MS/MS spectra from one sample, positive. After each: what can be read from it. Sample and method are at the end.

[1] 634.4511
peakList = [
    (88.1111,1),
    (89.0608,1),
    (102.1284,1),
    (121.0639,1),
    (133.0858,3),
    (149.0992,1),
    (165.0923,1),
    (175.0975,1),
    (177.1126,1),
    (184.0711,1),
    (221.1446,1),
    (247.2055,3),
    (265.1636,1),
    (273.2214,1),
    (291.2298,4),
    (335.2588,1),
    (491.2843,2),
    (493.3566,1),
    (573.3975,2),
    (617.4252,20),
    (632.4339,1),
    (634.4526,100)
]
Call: [M+NH4]+ of C33H60O10; best candidate, uncertain: Nonoxynol-9, CCCCCCCCCc1ccc(OCCOCCOCCOCCOCCOCCOCCOCCOCCO)cc1. Retention 78 s.
Assigned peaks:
- m/z 89.0608 C4H9O2+
- m/z 133.0858 C6H13O3+
- m/z 177.1126 C8H17O4+
- m/z 247.2055 C17H27O+
- m/z 291.2298 C19H31O2+
- m/z 335.2588 C21H35O3+
- m/z 491.2843 C24H43O10+ loss of C9H21N
- m/z 573.3975 C31H57O9+ loss of C2H7NO
- m/z 617.4252 C33H61O10+ loss of NH3
- m/z 634.4526 C33H64NO10+ (precursor)
Ranked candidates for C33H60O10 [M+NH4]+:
- Nonoxynol-9, CCCCCCCCCc1ccc(OCCOCCOCCOCCOCCOCCOCCOCCOCCO)cc1, p=0.64
- CCC(C)CCC(CC)c1ccc(OCCOCCOCCOCCOCCOCCOCCOCCOCCO)cc1, p=0.07
- CCC(C)CC(C)(CC)c1ccc(OCCOCCOCCOCCOCCOCCOCCOCCOCCO)cc1, p=0.06
- CCCCCCC(C)(C)c1ccc(OCCOCCOCCOCCOCCOCCOCCOCCOCCO)cc1, p=0.04
- other, p=0.19

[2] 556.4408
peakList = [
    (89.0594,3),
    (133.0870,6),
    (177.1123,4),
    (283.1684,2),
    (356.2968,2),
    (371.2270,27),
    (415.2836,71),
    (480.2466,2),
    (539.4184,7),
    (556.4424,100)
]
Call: Ion formula probably C28H62NO9+. This scan alone may not settle the call. Retention 89 s.

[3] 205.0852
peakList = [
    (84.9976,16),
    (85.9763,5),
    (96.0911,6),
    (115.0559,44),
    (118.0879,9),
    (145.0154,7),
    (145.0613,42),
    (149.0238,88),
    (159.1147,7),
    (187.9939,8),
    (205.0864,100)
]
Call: Ion formula C12H13O3+; adduct and structure open. Retention 65 s.

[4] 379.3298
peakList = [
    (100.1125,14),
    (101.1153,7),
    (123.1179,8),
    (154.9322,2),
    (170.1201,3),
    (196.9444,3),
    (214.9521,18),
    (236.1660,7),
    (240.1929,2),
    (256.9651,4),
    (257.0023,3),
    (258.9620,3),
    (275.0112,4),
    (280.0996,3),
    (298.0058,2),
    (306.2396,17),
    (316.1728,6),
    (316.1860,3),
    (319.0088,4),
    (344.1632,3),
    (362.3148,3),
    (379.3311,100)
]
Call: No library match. No confident formula. Fragments with one fitting formula: 123.1179 C9H15+, 100.1125 C6H14N+. Retention 63 s.

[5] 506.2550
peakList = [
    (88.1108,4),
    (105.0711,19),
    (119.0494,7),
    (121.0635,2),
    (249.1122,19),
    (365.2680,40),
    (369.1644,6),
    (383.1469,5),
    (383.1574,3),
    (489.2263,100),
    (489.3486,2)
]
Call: Ion formula probably C30H36NO6+. Retention 86 s.
Assigned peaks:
- m/z 119.0494 C8H7O+
- m/z 249.1122 C14H17O4+
- m/z 383.1469 C22H23O6+ loss of C8H13N
- m/z 489.2263 C30H33O6+ loss of NH3

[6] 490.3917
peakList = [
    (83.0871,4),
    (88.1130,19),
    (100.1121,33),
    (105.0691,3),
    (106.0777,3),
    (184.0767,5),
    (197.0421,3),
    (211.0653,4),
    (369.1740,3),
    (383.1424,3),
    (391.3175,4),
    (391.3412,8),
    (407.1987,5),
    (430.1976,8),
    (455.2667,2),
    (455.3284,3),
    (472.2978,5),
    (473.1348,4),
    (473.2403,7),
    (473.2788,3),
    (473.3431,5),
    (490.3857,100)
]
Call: Ion formula probably C30H52NO4+. This scan alone may not settle the call. Retention 83 s.
Assigned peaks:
- m/z 88.1130 C5H14N+
- m/z 100.1121 C6H14N+
- m/z 105.0691 C8H9+
- m/z 184.0767 C12H10NO+
- m/z 490.3857 C30H52NO4+ (precursor)
Ranked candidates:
- Maslinic acid, CC1(C)CCC2(C(=O)O)CCC3(C)C(=CCC4C5(C)CC(O)C(O)C(C)(C)C5CCC43C)C2C1 as [M+NH4]+, p=0.21
- CCOC(=O)C1CCC2C3CCC4CC(O)C(OCC)CC4(C)C3C(NC3CCCCC3)CC12C as [M+H]+, p=0.03
- other, p=0.76

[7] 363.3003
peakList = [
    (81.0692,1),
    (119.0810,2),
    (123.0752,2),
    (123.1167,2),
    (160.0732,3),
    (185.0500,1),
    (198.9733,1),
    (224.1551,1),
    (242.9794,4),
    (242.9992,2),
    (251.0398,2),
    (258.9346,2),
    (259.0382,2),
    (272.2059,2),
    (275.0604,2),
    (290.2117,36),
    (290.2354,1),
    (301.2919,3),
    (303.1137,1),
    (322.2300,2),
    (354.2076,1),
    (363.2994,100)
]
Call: Likely formula C22H38N2O2 ([M+H]+, ion C22H39N2O2+). This scan alone may not settle the call. Retention 67 s.
Assigned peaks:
- m/z 119.0810 C4H11N2O2+
- m/z 123.1167 C9H15+
- m/z 290.2117 C18H28NO2+ loss of C4H11N
- m/z 363.2994 C22H39N2O2+ (precursor)
Ranked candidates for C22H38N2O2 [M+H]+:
- CCOC(=O)C(CCN(CC)CC)(CCN(CC)CC)c1ccccc1, p=0.11
- other, p=0.89

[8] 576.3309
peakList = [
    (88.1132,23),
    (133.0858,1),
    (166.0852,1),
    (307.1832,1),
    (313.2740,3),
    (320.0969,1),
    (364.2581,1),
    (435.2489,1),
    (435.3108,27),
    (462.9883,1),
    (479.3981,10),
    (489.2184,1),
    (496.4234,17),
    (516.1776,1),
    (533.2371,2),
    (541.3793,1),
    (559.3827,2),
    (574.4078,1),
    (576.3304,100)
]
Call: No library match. No confident formula. Mass differences fit C2H8NO4P to 435.3108. Fragments with one fitting formula: 88.1132 C5H14N+. Retention 86 s.

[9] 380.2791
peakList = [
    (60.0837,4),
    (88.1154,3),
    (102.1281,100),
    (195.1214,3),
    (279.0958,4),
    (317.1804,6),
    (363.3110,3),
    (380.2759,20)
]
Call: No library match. Tentative formulas, best first: C22H38NO4+ (score 0.40, explains 33%). Fragments with one fitting formula: 102.1281 C6H16N+. Retention 67 s.

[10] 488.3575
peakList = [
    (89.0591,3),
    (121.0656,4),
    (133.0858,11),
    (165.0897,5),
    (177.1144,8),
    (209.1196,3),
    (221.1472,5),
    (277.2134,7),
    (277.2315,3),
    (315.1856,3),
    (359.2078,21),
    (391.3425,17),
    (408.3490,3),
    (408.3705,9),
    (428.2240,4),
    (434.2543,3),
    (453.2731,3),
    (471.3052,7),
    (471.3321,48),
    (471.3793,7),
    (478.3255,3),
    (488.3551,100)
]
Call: Likely CC(C)(C)CC(C)(C)c1ccc(OCCOCCOCCOCCOCCOCCO)cc1 (C26H46O7, [M+NH4]+). Class: Benzene and substituted derivatives. Retention 71 s.
Assigned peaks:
- m/z 121.0656 C8H9O+
- m/z 165.0897 C10H13O2+
- m/z 359.2078 C18H31O7+ (piece *c1ccc(OCCOCCOCCOCCOCCOCCO)cc1)
- m/z 391.3425 C22H47O5+ loss of C4H3NO2
- m/z 408.3490 C25H46NO3+ loss of CH4O4
- m/z 471.3321 C26H47O7+ loss of NH3
- m/z 488.3551 C26H50NO7+ (precursor)
Ranked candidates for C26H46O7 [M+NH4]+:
- CC(C)(C)CC(C)(C)c1ccc(OCCOCCOCCOCCOCCOCCO)cc1, p=0.74
- other, p=0.26

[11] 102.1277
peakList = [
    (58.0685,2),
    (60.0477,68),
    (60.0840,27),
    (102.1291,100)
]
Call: Ion formula probably C6H16N+. Retention 64 s.

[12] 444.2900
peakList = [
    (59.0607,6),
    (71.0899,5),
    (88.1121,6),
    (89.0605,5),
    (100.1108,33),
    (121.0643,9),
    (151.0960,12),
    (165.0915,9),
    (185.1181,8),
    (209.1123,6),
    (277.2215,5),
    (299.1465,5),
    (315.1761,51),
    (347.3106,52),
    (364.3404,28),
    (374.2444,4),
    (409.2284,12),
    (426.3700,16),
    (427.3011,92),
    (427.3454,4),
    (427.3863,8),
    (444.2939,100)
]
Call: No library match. No confident formula. Fragments with one fitting formula: 100.1108 C6H14N+, 88.1121 C5H14N+, 59.0607 C2H7N2+. Retention 78 s.

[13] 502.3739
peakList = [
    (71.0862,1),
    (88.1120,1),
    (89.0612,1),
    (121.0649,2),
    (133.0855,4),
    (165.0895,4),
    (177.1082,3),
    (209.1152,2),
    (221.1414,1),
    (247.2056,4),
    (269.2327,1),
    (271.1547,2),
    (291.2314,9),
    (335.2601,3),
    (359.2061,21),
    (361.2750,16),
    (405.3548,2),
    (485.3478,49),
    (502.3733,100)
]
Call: Likely formula C27H48O7 ([M+NH4]+, ion C27H52NO7+). Class: Benzene and substituted derivatives. Retention 86 s.
Assigned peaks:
- m/z 121.0649 C8H9O+
- m/z 247.2056 C17H27O+
- m/z 271.1547 C14H23O5+
- m/z 359.2061 C18H31O7+ loss of C9H21N
- m/z 405.3548 C23H49O5+ loss of C4H3NO2
- m/z 485.3478 C27H49O7+ loss of NH3
- m/z 502.3733 C27H52NO7+ (precursor)
Ranked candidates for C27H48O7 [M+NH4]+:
- CCCCCCC(C)(C)c1ccc(OCCOCCOCCOCCOCCOCCO)cc1, p=0.13
- CCCCCCCCCc1ccc(OCCOCCOCCOCCOCCOCCO)cc1, p=0.12
- other, p=0.75

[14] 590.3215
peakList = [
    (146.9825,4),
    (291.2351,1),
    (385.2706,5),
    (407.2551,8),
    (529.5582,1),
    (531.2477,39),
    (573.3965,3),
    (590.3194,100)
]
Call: A weak lead: LPC 22:6, C30H50NO7P, [M+Na]+. Retention 72 s.
Assigned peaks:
- m/z 146.9825 C2H5NaO4P+
- m/z 531.2477 C27H41NaO7P+ loss of C3H9N
- m/z 590.3194 C30H50NNaO7P+ (precursor)

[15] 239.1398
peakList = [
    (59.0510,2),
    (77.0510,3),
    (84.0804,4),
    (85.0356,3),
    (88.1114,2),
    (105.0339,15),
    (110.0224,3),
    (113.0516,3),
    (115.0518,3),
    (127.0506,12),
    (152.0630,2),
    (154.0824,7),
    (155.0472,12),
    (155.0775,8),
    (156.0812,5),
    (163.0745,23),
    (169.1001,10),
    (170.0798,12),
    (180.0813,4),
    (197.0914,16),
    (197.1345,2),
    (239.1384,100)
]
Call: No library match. Tentative formulas, best first: C12H19N2O3+ (score 0.09, explains 47%). Fragments with one fitting formula: 88.1114 C5H14N+, 84.0804 C5H10N+. Retention 75 s.

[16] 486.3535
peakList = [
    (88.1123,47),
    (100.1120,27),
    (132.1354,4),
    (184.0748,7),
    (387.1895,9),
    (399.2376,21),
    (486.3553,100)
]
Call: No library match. No confident formula. Fragments with one fitting formula: 100.1120 C6H14N+, 88.1123 C5H14N+. Retention 76 s.

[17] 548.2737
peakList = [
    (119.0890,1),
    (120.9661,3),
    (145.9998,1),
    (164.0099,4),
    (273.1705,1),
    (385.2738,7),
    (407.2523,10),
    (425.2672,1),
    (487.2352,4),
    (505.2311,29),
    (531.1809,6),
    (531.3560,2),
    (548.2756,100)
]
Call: A weak lead: LPE 22:6, C27H44NO7P, [M+Na]+. Retention 71 s.
Assigned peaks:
- m/z 505.2311 C25H39NaO7P+ loss of C2H5N
- m/z 548.2756 C27H44NNaO7P+ (precursor)

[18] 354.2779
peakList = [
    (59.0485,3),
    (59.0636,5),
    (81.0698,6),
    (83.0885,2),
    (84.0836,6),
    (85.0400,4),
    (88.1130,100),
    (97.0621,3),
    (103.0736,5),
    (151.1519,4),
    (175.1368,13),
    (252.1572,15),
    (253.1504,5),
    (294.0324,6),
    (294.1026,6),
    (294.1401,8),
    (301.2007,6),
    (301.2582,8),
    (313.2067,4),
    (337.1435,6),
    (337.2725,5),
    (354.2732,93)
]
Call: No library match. Tentative formulas, best first: C24H36NO+ (score 0.37, explains 32%). Fragments with one fitting formula: 88.1130 C5H14N+, 81.0698 C6H9+. Retention 70 s.

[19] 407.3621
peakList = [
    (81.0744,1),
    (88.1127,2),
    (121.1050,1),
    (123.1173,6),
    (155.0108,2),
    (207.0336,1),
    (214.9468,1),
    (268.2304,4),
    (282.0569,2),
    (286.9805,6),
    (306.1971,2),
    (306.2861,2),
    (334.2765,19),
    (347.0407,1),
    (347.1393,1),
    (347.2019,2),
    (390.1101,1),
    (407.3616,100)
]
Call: Ion formula probably C25H47N2O2+. This scan alone may not settle the call. Retention 88 s.
Assigned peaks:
- m/z 88.1127 C5H14N+
- m/z 123.1173 C9H15+
- m/z 334.2765 C21H36NO2+ loss of C4H11N
- m/z 407.3616 C25H47N2O2+ (precursor)
Ranked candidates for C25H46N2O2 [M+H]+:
- CCCCCCCCCCCCC1CC(=O)N(C2CC(C)(C)NC(C)(C)C2)C1=O, p=0.18
- CCCCCCCCCCCCn1c(O)cc(C2CC(C)(C)NC(C)(C)C2)c1O, p=0.09
- CCC(C)(C)C1C(=O)N(C2CC(C)(C)NC(C)(C)C2)C(=O)C1CC(C)C(C)(C)C, p=0.04
- CCC(CC1C(=O)N(C2CC(C)(C)NC(C)(C)C2)C(=O)C1C(C)(C)C)C(C)(C)C, p=0.03
- other, p=0.66

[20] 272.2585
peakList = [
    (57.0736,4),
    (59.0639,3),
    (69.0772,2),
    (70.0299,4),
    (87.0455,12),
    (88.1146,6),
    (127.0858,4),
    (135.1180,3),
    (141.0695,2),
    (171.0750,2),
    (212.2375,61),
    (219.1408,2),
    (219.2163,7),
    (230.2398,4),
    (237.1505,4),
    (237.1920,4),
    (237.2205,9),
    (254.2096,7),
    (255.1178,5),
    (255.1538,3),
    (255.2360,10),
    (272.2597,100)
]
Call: Likely formula C16H33NO2 ([M+H]+, ion C16H34NO2+). Retention 77 s.
Assigned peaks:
- m/z 70.0299 C3H4NO+
- m/z 135.1180 C10H15+ loss of C6H19NO2
- m/z 212.2375 C14H30N+ loss of C2H4O2
- m/z 237.2205 C16H29O+ loss of H2O + NH3
- m/z 272.2597 C16H34NO2+ (precursor)

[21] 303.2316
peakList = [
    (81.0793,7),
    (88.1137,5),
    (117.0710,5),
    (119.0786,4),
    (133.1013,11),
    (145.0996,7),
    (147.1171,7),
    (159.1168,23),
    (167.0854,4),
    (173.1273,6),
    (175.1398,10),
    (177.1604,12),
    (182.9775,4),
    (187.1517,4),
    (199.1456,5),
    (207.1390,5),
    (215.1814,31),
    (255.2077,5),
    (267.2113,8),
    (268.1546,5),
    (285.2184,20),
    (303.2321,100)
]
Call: Ion formula C20H31O2+; adduct and structure open. Retention 72 s.

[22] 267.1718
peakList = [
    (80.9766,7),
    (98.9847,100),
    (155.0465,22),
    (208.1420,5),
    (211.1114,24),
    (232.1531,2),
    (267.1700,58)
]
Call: Likely Tributyl phosphate, CCCCOP(=O)(OCCCC)OCCCC (C12H27O4P, [M+H]+). Class: Organic phosphoric acids and derivatives. This scan alone may not settle the call. Retention 65 s.
Assigned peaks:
- m/z 98.9847 H4O4P+ loss of C12H24
- m/z 155.0465 C4H12O4P+ loss of C8H16
- m/z 267.1700 C12H28O4P+ (precursor)
Ranked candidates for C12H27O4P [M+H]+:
- Tributyl phosphate, CCCCOP(=O)(OCCCC)OCCCC, p=0.71
- Triisobutyl phosphate, CC(C)COP(=O)(OCC(C)C)OCC(C)C, p=0.05
- other, p=0.24

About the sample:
Organism: Mus musculus
Sample: material: retina; enos background: +/+; genotype: db/db; health: diabetic
Dataset: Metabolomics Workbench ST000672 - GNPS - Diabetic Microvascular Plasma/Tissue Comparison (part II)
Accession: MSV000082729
